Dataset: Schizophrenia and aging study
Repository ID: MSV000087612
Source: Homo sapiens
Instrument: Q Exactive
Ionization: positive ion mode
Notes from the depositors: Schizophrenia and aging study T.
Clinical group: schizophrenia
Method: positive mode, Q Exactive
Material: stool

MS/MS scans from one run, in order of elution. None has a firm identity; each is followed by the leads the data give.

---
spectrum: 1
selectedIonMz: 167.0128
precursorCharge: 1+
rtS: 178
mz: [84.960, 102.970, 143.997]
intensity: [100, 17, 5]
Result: Reads as inorganic or metal-containing ion. (p = 0.80)

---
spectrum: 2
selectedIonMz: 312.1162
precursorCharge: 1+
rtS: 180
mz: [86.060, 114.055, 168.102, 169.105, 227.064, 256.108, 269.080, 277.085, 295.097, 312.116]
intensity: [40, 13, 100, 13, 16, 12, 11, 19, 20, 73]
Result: The ion is C17H18N3OS+. A better scan would help confirm this. Some main peaks are unassigned, so the spectrum may be mixed.

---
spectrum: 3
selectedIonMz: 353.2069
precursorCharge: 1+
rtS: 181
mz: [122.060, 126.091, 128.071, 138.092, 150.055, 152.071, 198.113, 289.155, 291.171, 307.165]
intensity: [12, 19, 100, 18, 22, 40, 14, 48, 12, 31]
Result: C18H29N2O5+; most likely C18H28N2O5 as [M+H]+. No structure assigned. (p = 0.75).
Peak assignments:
307.165 C16H23N2O4+
291.171 C16H23N2O3+
289.155 C16H21N2O3+
198.113 C10H16NO3+
152.071 C8H10NO2+
150.055 C8H8NO2+
138.092 C8H12NO+
128.071 C6H10NO2+
126.091 C7H12NO+
122.060 C7H8NO+

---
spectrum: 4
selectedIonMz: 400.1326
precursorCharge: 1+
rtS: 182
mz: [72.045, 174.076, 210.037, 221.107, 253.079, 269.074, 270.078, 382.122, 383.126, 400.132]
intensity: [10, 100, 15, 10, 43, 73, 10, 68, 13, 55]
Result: Tentative composition C20H22N3O4S+. (p = 0.60).
Peak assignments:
400.132 C20H22N3O4S+ (precursor)
382.122 C20H20N3O3S+
269.074 C15H13N2OS+
253.079 C15H13N2S+
221.107 C15H13N2+
210.037 C13H8NS+
174.076 C7H12NO4+
72.045 C3H6NO+

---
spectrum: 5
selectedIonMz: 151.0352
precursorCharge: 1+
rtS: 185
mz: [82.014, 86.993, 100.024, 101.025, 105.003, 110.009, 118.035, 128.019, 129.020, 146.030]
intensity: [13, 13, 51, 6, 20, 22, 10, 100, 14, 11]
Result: Reads as magnesium adduct ion (MgC5H7N2O2+). (p = 0.79)

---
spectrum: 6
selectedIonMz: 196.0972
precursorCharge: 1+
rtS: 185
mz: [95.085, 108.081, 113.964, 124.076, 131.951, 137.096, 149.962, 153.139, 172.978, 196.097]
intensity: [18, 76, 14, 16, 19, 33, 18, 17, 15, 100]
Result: C10H14NO3+; most likely C10H13NO3 as [M+H]+. No structure assigned. (p = 0.75).
Peak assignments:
196.097 C10H14NO3+ (precursor)
137.096 C9H13O+
124.076 C7H10NO+
108.081 C7H10N+
95.085 C7H11+

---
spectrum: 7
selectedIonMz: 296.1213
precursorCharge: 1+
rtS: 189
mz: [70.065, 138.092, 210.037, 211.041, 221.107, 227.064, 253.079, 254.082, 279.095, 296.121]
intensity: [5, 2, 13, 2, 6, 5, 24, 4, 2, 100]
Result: c1ccc2c(c1)N=C(N1CCNCC1)c1ccccc1S2; C17H17N3S, [M+H]+. No standard was run. A better scan would help confirm this. (p = 0.93).
Peak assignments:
296.121 C17H18N3S+ (precursor)
279.095 C17H15N2S+
253.079 C15H13N2S+
227.064 C13H11N2S+
221.107 C15H13N2+
210.037 C13H8NS+ (piece *C1=Nc2ccccc2Sc2ccccc21)
70.065 C4H8N+
Structure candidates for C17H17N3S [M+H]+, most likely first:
c1ccc2c(c1)N=C(N1CCNCC1)c1ccccc1S2: 0.93
none of these: 0.07

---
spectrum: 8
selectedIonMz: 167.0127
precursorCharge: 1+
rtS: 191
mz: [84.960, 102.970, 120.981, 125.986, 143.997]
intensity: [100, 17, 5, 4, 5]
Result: Reads as inorganic or metal-containing ion. (p = 0.80)

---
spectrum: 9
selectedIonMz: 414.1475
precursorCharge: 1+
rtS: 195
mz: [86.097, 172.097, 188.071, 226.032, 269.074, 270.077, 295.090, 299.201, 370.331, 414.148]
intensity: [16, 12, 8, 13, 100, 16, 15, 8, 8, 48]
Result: C21H24N3O4S+; most likely C21H23N3O4S as [M+H]+. No structure assigned. Class: Benzothiazepines. (p = 0.88).
Peak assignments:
414.148 C21H24N3O4S+ (precursor)
295.090 C17H15N2OS+
269.074 C15H13N2OS+
226.032 C13H8NOS+
188.071 C11H10NO2+
172.097 C8H14NO3+
86.097 C5H12N+
Structure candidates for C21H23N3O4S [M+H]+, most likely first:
O=C(O)COCCN1CCN(C2=Nc3ccc(O)cc3Sc3ccccc32)CC1 (in silico): 0.07
O=C(O)COCCN1CCN(C2=Nc3ccccc3Sc3ccc(O)cc32)CC1 (in silico): 0.03
O=C(O)COCCN1CCN(C2=Nc3cccc(O)c3Sc3ccccc32)CC1 (in silico): 0.03
none of these: 0.87

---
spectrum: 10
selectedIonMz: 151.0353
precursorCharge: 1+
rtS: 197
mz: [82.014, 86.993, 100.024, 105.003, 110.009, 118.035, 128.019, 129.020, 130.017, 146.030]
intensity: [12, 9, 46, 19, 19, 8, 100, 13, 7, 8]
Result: Reads as magnesium adduct ion (MgC5H7N2O2+). (p = 0.79)

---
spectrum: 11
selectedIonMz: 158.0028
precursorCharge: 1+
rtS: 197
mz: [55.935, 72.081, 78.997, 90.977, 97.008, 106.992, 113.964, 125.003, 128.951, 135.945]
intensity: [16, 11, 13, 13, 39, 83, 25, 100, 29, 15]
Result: Not annotated.

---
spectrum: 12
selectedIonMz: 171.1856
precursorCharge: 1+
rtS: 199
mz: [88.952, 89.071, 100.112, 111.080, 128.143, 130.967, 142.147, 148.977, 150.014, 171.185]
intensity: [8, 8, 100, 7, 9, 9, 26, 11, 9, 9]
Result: C10H23N2+; most likely C10H22N2 as [M+H]+. No structure assigned. (p = 0.87).
Peak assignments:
171.185 C10H23N2+ (precursor)
128.143 C8H18N+
100.112 C6H14N+
Structure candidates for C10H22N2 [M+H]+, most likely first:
N,N,N',N'-tetraethylethene-1,2-diamine, CCN(C=CN(CC)CC)CC: 0.17
none of these: 0.83

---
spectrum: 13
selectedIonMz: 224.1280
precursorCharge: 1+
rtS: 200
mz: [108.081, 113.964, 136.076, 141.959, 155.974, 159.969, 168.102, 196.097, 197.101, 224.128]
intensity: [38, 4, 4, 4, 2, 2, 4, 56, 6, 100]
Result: Tentative composition C12H18NO3+. (p = 0.62).
Peak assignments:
224.128 C12H18NO3+ (precursor)
196.097 C10H14NO3+
168.102 C9H14NO2+
136.076 C8H10NO+
108.081 C7H10N+

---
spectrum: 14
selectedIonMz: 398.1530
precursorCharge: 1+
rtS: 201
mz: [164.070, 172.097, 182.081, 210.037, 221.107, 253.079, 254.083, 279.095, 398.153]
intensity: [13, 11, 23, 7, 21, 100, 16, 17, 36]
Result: Likely O=C(O)COCCN1CCN(C2=Nc3ccccc3Sc3ccccc32)CC1 (C21H23N3O3S, [M+H]+). Class: Benzothiazepines. (p = 0.71).
Peak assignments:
398.153 C21H24N3O3S+ (precursor)
279.095 C17H15N2S+
253.079 C15H13N2S+
221.107 C15H13N2+
210.037 C13H8NS+ (piece *C1=Nc2ccccc2Sc2ccccc21)
182.081 C9H12NO3+
172.097 C8H14NO3+
164.070 C9H10NO2+
Structure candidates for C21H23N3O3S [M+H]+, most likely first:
O=C(O)COCCN1CCN(C2=Nc3ccccc3Sc3ccccc32)CC1: 0.71
none of these: 0.29

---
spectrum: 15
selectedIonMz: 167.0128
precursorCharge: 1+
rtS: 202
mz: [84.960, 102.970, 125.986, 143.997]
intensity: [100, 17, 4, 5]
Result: Reads as inorganic or metal-containing ion. (p = 0.80)

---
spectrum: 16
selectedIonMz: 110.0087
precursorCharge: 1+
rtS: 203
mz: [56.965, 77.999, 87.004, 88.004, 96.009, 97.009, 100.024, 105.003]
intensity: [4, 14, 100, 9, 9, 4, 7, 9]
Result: Reads as magnesium adduct ion (MgC3H4NO2+). (p = 0.94)

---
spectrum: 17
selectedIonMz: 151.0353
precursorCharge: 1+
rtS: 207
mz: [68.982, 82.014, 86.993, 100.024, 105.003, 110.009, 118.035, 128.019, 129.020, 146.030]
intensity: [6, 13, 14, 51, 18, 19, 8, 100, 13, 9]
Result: Reads as magnesium adduct ion (MgC5H7N2O2+). (p = 0.79)

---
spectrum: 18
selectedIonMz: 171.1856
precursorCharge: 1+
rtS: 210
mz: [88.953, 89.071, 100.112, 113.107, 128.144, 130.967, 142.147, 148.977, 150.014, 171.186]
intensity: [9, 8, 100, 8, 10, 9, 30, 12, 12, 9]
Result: C10H23N2+; most likely C10H22N2 as [M+H]+. No structure assigned. (p = 0.87).
Peak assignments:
171.186 C10H23N2+ (precursor)
128.144 C8H18N+
113.107 C6H13N2+
100.112 C6H14N+
Structure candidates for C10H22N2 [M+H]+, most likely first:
N,N,N',N'-tetraethylethene-1,2-diamine, CCN(C=CN(CC)CC)CC: 0.17
none of these: 0.83

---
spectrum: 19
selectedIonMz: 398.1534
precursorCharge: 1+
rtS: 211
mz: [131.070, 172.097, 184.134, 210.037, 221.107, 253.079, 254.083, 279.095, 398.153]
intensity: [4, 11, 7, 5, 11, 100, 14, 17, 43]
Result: Likely O=C(O)COCCN1CCN(C2=Nc3ccccc3Sc3ccccc32)CC1 (C21H23N3O3S, [M+H]+). Class: Benzothiazepines. (p = 0.72).
Peak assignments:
398.153 C21H24N3O3S+ (precursor)
279.095 C17H15N2S+
253.079 C15H13N2S+
221.107 C15H13N2+
210.037 C13H8NS+ (piece *C1=Nc2ccccc2Sc2ccccc21)
184.134 C10H18NO2+
172.097 C8H14NO3+
131.070 C6H11O3+
Structure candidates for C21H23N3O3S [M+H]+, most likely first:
O=C(O)COCCN1CCN(C2=Nc3ccccc3Sc3ccccc32)CC1: 0.72
none of these: 0.28

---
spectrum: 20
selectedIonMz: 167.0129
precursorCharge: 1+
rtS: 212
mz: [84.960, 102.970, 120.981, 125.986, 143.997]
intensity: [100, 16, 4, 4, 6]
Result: Reads as inorganic or metal-containing ion. (p = 0.80)

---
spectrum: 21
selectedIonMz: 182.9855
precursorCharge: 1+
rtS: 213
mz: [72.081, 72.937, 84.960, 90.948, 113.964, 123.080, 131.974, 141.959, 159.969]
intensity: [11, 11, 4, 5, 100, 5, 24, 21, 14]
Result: Reads as inorganic or metal-containing ion. (p = 0.80)

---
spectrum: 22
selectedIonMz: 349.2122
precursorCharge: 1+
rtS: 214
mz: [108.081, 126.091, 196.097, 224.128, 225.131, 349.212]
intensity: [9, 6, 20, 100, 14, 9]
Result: Tentative composition C19H29N2O4+. A better scan would help confirm this. (p = 0.76).
Peak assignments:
349.212 C19H29N2O4+ (precursor)
224.128 C12H18NO3+
196.097 C10H14NO3+
126.091 C7H12NO+
108.081 C7H10N+

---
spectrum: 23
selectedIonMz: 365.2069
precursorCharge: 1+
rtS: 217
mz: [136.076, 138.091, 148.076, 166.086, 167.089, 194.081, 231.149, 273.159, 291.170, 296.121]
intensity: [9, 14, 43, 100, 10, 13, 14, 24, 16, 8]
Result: Tentative composition C19H29N2O5+. (p = 0.75).
Peak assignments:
291.170 C16H23N2O3+
273.159 C16H21N2O2+
231.149 C14H19N2O+
194.081 C10H12NO3+
166.086 C9H12NO2+
148.076 C9H10NO+
138.091 C8H12NO+
136.076 C8H10NO+

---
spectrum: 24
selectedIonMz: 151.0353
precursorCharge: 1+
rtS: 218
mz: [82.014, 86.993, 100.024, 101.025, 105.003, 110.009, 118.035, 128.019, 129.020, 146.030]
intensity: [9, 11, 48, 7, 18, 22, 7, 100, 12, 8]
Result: Reads as magnesium adduct ion (MgC5H7N2O2+). (p = 0.79)

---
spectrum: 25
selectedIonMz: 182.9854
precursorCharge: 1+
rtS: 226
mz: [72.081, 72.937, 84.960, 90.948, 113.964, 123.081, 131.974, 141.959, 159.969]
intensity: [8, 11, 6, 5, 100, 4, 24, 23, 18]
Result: Reads as inorganic or metal-containing ion. (p = 0.80)

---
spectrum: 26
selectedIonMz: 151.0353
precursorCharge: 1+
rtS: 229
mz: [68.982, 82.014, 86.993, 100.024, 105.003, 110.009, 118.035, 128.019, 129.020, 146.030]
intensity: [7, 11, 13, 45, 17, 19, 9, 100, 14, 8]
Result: Reads as magnesium adduct ion (MgC5H7N2O2+). (p = 0.79)

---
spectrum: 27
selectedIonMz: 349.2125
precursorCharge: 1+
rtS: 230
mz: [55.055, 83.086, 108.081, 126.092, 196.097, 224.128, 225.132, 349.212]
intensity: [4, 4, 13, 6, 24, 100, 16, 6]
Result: Formula candidates: C19H29N2O4+ (64% of fragment height). Low-mass fragments fit 126.092 C7H12NO+, 108.081 C7H10N+.

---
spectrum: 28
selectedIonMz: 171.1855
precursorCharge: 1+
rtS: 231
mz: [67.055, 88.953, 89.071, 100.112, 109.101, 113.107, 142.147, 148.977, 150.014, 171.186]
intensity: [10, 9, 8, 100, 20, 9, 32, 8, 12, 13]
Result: C10H23N2+; most likely C10H22N2 as [M+H]+. No structure assigned. (p = 0.85).
Peak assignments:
171.186 C10H23N2+ (precursor)
113.107 C6H13N2+
100.112 C6H14N+
67.055 C5H7+

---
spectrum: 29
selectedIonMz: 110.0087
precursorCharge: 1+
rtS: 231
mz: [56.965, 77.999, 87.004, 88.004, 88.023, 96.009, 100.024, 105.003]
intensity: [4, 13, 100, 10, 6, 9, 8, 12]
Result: Reads as magnesium adduct ion (MgC3H4NO2+). (p = 0.94)

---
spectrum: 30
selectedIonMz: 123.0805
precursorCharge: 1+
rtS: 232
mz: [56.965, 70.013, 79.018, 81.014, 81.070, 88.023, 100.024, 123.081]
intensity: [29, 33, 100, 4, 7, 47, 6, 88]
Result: C8H11O+; most likely C8H10O as [M+H]+. No structure assigned.
